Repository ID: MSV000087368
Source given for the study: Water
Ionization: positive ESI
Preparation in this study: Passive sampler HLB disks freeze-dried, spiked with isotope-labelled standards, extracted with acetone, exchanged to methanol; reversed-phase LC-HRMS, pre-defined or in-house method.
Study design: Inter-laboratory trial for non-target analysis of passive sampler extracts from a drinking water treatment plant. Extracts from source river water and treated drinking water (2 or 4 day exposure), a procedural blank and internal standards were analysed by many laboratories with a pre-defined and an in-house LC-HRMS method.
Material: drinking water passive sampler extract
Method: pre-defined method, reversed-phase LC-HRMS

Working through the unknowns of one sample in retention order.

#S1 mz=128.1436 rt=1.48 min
53.0030 28
57.0708 100 C4H9+ (loss of C4H9N)
58.0660 59 C3H8N+ (loss of C5H10)
70.0658 23 C4H8N+ (loss of C4H10)
72.0814 26 C4H10N+ (loss of C4H8)
74.0972 35 C4H12N+ (loss of C4H6)
84.0814 19 C5H10N+ (loss of C3H8)
85.1018 74 C6H13+ (loss of C2H5N)
97.0080 24
103.0871 20
Annotation: Ion C8H18N+, likely [M+H]+ of C8H17N; structure open. Confidence 0.73.

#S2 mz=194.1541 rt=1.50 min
58.0660 3 C3H8N+ (loss of C9H12O)
67.0550 3 C5H7+ (loss of C7H13NO)
70.0660 3 C4H8N+ (loss of C8H12O)
81.0705 3 C6H9+ (loss of C6H11NO)
89.0602 9
93.0704 2 C7H9+ (loss of C5H11NO)
98.0604 3 C5H8NO+ (loss of C7H12)
107.0495 5 C7H7O+ (loss of C5H13N)
135.0442 8
194.1540 100 precursor
Annotation: Ion formula probably C12H20NO+. The call may need more than this one scan. Confidence 0.81.
Ranked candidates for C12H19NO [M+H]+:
  1-azatricyclo[7.3.1.05,13]tridecan-2-one, O=C1CCC2CCCC3CCCN1C32: 12%
  something else: 88%

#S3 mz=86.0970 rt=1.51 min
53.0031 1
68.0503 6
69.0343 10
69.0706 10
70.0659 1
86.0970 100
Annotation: Ion formula probably C5H12N+.

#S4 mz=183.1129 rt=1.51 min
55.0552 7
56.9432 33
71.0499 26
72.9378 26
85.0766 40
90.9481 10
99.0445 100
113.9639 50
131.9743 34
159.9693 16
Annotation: Ion formula probably C9H15N2O2+.

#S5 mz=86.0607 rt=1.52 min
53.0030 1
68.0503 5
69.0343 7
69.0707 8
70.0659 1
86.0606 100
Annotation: Precursor loses NH3 to 69.0343, H2O to 68.0503.

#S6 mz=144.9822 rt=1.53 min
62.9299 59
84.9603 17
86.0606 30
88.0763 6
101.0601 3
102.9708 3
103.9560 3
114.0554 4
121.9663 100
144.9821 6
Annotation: Likely iron adduct ion: FeC3H7NO2+. Confidence 0.97.

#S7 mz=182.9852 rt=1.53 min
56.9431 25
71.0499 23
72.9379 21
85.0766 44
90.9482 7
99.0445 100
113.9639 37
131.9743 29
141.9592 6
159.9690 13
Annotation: Likely iron adduct ion: FeC5H7N2O2+. Confidence 0.67.

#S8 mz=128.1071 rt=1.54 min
55.0551 31 C4H7+ (loss of C3H7NO)
58.0660 41 C3H8N+ (loss of C4H6O)
69.0705 8 C5H9+ (loss of C2H5NO)
83.0862 11 C6H11+ (loss of CH3NO)
86.0606 17 C4H8NO+ (loss of C3H6)
86.0969 7 C5H12N+ (loss of C2H2O)
100.0760 7 C5H10NO+ (loss of C2H4)
105.0038 7
110.0968 7 C7H12N+ (loss of H2O)
128.1071 100 precursor
Annotation: Ion C7H14NO+, likely [M+H]+ of C7H13NO; structure open. Confidence 0.72.
